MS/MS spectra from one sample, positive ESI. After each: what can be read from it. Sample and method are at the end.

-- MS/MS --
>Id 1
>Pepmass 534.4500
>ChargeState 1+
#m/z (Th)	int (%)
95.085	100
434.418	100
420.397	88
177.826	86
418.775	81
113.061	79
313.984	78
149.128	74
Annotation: Best ion formula, uncertain: C33H60NO4+. RT = 47.9 min

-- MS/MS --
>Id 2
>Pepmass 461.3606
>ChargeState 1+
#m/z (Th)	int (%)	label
149.023	100	C8H5O3+
429.418	7
109.101	3
149.060	2
95.085	2
123.116	2
Annotation: Tentatively 1-O-decyl 2-O-(9-methyldecyl) benzene-1,2-dicarboxylate, CCCCCCCCCCOC(=O)c1ccccc1C(=O)OCCCCCCCCC(C)C or a related isomer (C29H48O4, [M+H]+). Class: Benzene and substituted derivatives. RT = 50.7 min.
Candidates for C29H48O4 [M+H]+, with the chance of each: 1-O-decyl 2-O-undecyl benzene-1,2-dicarboxylate, CCCCCCCCCCCOC(=O)c1ccccc1C(=O)OCCCCCCCCCC: 25%; CCCCCCCCCCCCCCOC(=O)c1ccccc1C(=O)OC(C(C)C)C(C)C: 4%; 2-O-heptan-2-yl 1-O-tetradecyl benzene-1,2-dicarboxylate, CCCCCCCCCCCCCCOC(=O)c1ccccc1C(=O)OC(C)CCCCC: 3%; 1-O-decyl 2-O-(9-methyldecyl) benzene-1,2-dicarboxylate, CCCCCCCCCCOC(=O)c1ccccc1C(=O)OCCCCCCCCC(C)C: 3%; other: 65%

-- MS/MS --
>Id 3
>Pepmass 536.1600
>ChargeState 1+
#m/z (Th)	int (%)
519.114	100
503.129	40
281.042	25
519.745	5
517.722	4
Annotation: Likely siloxane background ion. A better scan would help confirm this. RT = 49.0 min

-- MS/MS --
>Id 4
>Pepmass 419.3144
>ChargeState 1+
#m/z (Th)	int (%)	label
149.023	100	C8H5O3+
123.116	16	C9H15+
109.101	15	C8H13+
153.054	11	C8H9O3+
135.079	9	C9H11O+
95.085	7	C7H11+
360.834	7
151.147	6	C11H19+
149.133	5
202.112	4
106.874	4
411.952	4
259.080	3
169.054	3
Annotation: Likely formula C26H42O4 ([M+H]+, ion C26H43O4+). Class: Benzene and substituted derivatives. RT = 46.5 min.
Candidates for C26H42O4 [M+H]+, with the chance of each: Diisononyl phthalate, CC(C)CCCCCCOC(=O)c1ccccc1C(=O)OCCCCCCC(C)C: 30%; 2-(16-methylheptadecoxycarbonyl)benzoic acid, CC(C)CCCCCCCCCCCCCCCOC(=O)c1ccccc1C(=O)O: 5%; Octyl decyl phthalate, CCCCCCCCCCOC(=O)c1ccccc1C(=O)OCCCCCCCC: 3%; other: 62%

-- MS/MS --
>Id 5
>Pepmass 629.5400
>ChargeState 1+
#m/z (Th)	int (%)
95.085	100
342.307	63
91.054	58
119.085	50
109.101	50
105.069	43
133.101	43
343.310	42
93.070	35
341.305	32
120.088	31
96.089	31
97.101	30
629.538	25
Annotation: Small ions: 133.101 C10H13+, 119.085 C9H11+, 109.101 C8H13+, 105.069 C8H9+, 97.101 C7H13+, 95.085 C7H11+, 93.070 C7H9+, 91.054 C7H7+. RT = 50.2 min

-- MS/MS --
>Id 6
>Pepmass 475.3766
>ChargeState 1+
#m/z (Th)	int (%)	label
149.023	100	C8H5O3+
123.116	12	C9H15+
109.101	9	C8H13+
97.101	6	C7H13+
95.085	6	C7H11+
137.132	5	C10H17+
121.101	4	C9H13+
149.061	4
111.117	3
163.147	3
153.091	3
135.116	3
149.132	3
137.095	3
Annotation: Likely formula C30H50O4 ([M+H]+, ion C30H51O4+). Class: Benzene and substituted derivatives. RT = 50.0 min.
Candidates for C30H50O4 [M+H]+, with the chance of each: Diundecyl phthalate, CCCCCCCCCCCOC(=O)c1ccccc1C(=O)OCCCCCCCCCCC: 30%; bis(9-methyldecyl) benzene-1,2-dicarboxylate, CC(C)CCCCCCCCOC(=O)c1ccccc1C(=O)OCCCCCCCCC(C)C: 11%; 2-docosoxycarbonylbenzoic acid, CCCCCCCCCCCCCCCCCCCCCCOC(=O)c1ccccc1C(=O)O: 8%; 1-O-decyl 2-O-dodecyl benzene-1,2-dicarboxylate, CCCCCCCCCCCCOC(=O)c1ccccc1C(=O)OCCCCCCCCCC: 5%; diundecan-2-yl benzene-1,2-dicarboxylate, CCCCCCCCCC(C)OC(=O)c1ccccc1C(=O)OC(C)CCCCCCCCC: 4%; other: 42%

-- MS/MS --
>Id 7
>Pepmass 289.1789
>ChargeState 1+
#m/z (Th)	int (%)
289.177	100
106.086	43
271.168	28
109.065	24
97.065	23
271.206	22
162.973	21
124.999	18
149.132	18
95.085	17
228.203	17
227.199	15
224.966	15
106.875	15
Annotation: Likely formula C18H24O3 ([M+H]+, ion C18H25O3+). RT = 46.8 min

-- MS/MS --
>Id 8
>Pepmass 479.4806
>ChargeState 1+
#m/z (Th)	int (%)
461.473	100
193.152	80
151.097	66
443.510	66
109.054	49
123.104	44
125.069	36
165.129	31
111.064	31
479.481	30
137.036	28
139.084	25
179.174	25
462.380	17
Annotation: Tentatively the lipid FA 32:1 (C32H62O2, [M+H]+). Some main peaks are unassigned, so the spectrum may be mixed. RT = 47.3 min

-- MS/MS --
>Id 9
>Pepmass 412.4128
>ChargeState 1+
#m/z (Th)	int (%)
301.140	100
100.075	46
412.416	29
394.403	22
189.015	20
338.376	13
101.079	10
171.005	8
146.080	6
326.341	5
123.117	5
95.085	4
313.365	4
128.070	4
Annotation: Best ion formula, uncertain: C26H54NO2+. A better scan would help confirm this. RT = 46.8 min

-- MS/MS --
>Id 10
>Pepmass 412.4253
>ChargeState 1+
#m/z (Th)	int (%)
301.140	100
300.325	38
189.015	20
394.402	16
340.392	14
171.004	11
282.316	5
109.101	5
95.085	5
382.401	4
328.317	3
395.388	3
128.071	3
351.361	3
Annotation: Small ions: 109.101 C8H13+, 95.085 C7H11+. RT = 51.3 min

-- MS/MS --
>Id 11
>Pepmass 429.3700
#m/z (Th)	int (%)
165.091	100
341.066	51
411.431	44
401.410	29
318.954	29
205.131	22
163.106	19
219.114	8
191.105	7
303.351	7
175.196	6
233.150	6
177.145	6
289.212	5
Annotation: Ion formula C27H50NaO2+; adduct and structure open. This ion alone may not settle the call. Some main peaks are unassigned, so the spectrum may be mixed. RT = 46.2 min

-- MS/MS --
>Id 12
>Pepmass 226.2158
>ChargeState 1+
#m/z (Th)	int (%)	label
226.216	100	C14H28NO+ precursor
167.154	14
100.112	14	C6H14N+
141.127	5	C9H17O+ loss of C5H11N
123.116	3	C9H15+
150.127	3
166.158	2	C11H20N+ loss of C3H8O
143.117	1
155.117	1
111.091	1
169.133	1
166.083	1
136.112	1
180.137	1
Annotation: Best ion formula, uncertain: C14H28NO+. This spectrum alone may not be enough to confirm it. RT = 46.4 min

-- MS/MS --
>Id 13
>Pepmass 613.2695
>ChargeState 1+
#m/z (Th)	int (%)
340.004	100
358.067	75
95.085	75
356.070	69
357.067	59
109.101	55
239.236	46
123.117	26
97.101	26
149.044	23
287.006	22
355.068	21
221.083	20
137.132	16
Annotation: Small ions: 137.132 C10H17+, 123.117 C9H15+, 109.101 C8H13+, 97.101 C7H13+, 95.085 C7H11+. RT = 47.3 min

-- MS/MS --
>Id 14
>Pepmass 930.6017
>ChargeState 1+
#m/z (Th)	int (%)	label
286.989	100
184.072	10	C5H15NO4P+
304.998	5
485.201	5
309.279	5	C20H37O2+
187.096	5	C9H15O4+
111.044	4
698.396	3
583.853	3
302.071	3
434.869	3
160.826	3
603.247	3
573.837	3
Annotation: Tentatively the lipid PI 40:5 (C49H85O13P, [M+NH4]+). RT = 50.6 min

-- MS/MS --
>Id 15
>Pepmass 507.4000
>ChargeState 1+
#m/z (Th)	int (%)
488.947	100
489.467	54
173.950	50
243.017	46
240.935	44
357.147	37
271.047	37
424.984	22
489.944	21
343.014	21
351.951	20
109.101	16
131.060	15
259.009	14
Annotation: Small ions: 109.101 C8H13+. RT = 47.2 min

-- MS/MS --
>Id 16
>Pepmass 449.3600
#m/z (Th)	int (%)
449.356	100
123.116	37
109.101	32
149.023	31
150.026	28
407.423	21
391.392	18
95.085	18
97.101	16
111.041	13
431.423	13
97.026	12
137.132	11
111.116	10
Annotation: Small ions: 137.132 C10H17+, 123.116 C9H15+, 111.116 C8H15+, 109.101 C8H13+, 97.101 C7H13+, 95.085 C7H11+. RT = 48.2 min

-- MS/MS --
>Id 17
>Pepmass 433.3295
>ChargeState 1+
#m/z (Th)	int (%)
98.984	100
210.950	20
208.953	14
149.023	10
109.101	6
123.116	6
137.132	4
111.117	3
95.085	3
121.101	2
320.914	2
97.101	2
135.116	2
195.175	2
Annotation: Small ions: 123.116 C9H15+, 109.101 C8H13+. RT = 50.9 min

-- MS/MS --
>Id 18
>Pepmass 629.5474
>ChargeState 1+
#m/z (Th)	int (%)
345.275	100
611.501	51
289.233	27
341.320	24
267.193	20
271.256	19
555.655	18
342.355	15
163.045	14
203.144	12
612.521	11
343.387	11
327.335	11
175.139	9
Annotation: Best ion formula, uncertain: C41H73O4+. Some main peaks are unassigned, so the spectrum may be mixed. RT = 51.4 min

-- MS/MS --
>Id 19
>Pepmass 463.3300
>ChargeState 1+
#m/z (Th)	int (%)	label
463.330	100	C30H43N2O2+ precursor
351.205	67	C22H27N2O2+
350.198	61	C22H26N2O2+•
251.081	24	C15H11N2O2+
363.206	12	C23H27N2O2+
239.081	9	C14H11N2O2+
364.209	4
445.320	3	C30H41N2O+ loss of H2O
Annotation: Tentatively 1,4-bis(octylamino)anthracene-9,10-dione, CCCCCCCCNc1ccc(NCCCCCCCC)c2c1C(=O)c1ccccc1C2=O or a related isomer (C30H42N2O2, [M+H]+). Class: Anthracenes. RT = 50.7 min.
Candidates for C30H42N2O2 [M+H]+, with the chance of each: 1,4-bis(octylamino)anthracene-9,10-dione, CCCCCCCCNc1ccc(NCCCCCCCC)c2c1C(=O)c1ccccc1C2=O: 20%; 1,4-bis(2-ethylhexylamino)anthracene-9,10-dione, CCCCC(CC)CNc1ccc(NCC(CC)CCCC)c2c1C(=O)c1ccccc1C2=O: 20%; other: 60%

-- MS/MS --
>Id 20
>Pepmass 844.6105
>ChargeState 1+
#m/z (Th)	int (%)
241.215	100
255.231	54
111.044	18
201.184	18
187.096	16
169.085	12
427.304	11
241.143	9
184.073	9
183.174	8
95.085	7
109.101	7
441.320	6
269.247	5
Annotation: Small ions: 109.101 C8H13+, 95.085 C7H11+. RT = 51.2 min

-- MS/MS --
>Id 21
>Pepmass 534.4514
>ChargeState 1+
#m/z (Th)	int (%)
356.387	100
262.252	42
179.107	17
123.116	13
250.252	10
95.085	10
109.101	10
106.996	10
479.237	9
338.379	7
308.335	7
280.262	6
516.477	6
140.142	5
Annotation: Small ions: 123.116 C9H15+, 109.101 C8H13+, 95.085 C7H11+. Formula candidates: C33H60NO4+, score 0.46. RT = 51.1 min

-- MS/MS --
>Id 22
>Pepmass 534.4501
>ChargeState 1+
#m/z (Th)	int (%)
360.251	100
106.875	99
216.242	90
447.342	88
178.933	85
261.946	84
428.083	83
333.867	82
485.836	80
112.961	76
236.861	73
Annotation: Best ion formula, uncertain: C33H60NO4+. A better scan would help confirm this. RT = 46.8 min

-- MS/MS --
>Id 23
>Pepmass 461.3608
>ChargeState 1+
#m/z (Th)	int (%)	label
149.023	100	C8H5O3+
120.995	34
102.985	9
123.117	9	C9H15+
109.101	8	C8H13+
135.080	7	C9H11O+
97.101	5	C7H13+
167.034	5	C8H7O4+
270.314	5
443.398	5
255.120	4
254.871	4
95.085	4
341.302	4
Annotation: Likely formula C29H48O4 ([M+H]+, ion C29H49O4+). Class: Benzene and substituted derivatives. A better scan would help confirm this. RT = 46.6 min.
Candidates for C29H48O4 [M+H]+, with the chance of each: 1-O-decyl 2-O-undecyl benzene-1,2-dicarboxylate, CCCCCCCCCCCOC(=O)c1ccccc1C(=O)OCCCCCCCCCC: 20%; CCCCCCCCCCCCCCOC(=O)c1ccccc1C(=O)OC(C(C)C)C(C)C: 3%; 2-O-heptan-2-yl 1-O-tetradecyl benzene-1,2-dicarboxylate, CCCCCCCCCCCCCCOC(=O)c1ccccc1C(=O)OC(C)CCCCC: 3%; other: 74%

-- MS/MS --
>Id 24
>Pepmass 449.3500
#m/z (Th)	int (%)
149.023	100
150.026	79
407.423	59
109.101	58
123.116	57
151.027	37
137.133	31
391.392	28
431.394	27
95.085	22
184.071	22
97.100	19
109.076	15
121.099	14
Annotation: Small ions: 137.133 C10H17+, 123.116 C9H15+, 109.101 C8H13+, 109.076 C6H9N2+, 97.100 C7H13+, 95.085 C7H11+. RT = 47.1 min

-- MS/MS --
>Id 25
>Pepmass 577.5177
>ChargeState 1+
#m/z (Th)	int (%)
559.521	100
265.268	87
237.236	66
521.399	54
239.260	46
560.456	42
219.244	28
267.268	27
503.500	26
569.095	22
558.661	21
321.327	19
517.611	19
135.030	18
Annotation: Ion formula C37H69O4+; adduct and structure open. A better scan would help confirm this. RT = 49.6 min

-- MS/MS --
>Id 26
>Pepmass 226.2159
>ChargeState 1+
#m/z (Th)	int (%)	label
226.216	100	C14H28NO+ precursor
100.112	16	C6H14N+
167.154	15
141.127	5	C9H17O+ loss of C5H11N
123.117	4	C9H15+
150.127	3
166.159	2	C11H20N+ loss of C3H8O
111.092	1
143.118	1
180.138	1
155.117	1
168.174	1	C11H22N+ loss of C3H6O
166.084	1
169.133	1
Annotation: Best ion formula, uncertain: C14H28NO+. This spectrum alone may not be enough to confirm it. RT = 47.4 min

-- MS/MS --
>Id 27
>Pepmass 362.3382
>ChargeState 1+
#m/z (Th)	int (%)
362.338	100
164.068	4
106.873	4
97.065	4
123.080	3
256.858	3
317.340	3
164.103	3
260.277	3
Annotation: Best ion formula, uncertain: C24H44NO+. A better scan would help confirm this. RT = 46.5 min

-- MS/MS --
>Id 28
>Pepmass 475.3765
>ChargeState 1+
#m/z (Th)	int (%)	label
149.023	100	C8H5O3+
109.101	9	C8H13+
123.116	8	C9H15+
95.085	6	C7H11+
97.101	6	C7H13+
123.080	4	C8H11O+
111.117	4
363.170	3
137.132	3
107.086	3
121.101	3
456.418	3
307.105	2
135.080	2
Annotation: Likely formula C30H50O4 ([M+H]+, ion C30H51O4+). Class: Benzene and substituted derivatives. RT = 51.0 min.
Candidates for C30H50O4 [M+H]+, with the chance of each: Diundecyl phthalate, CCCCCCCCCCCOC(=O)c1ccccc1C(=O)OCCCCCCCCCCC: 8%; 2-docosoxycarbonylbenzoic acid, CCCCCCCCCCCCCCCCCCCCCCOC(=O)c1ccccc1C(=O)O: 6%; other: 86%

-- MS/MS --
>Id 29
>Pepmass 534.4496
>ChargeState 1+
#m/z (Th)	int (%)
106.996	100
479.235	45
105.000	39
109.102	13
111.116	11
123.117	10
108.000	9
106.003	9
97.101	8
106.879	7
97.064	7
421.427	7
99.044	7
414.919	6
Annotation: Small ions: 123.117 C9H15+, 111.116 C8H15+, 109.102 C8H13+, 99.044 C5H7O2+, 97.101 C7H13+. RT = 48.9 min

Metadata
Sample origin: Homo sapiens
Mass spectrometer: LTQ Orbitrap Velos
Preparation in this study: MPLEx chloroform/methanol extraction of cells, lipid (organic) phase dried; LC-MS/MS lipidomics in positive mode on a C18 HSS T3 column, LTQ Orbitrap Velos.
Material: primary lung fibroblasts
Method: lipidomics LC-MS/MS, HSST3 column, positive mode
Time: 0 h
Treatment: icMERS-CoV infection
Title: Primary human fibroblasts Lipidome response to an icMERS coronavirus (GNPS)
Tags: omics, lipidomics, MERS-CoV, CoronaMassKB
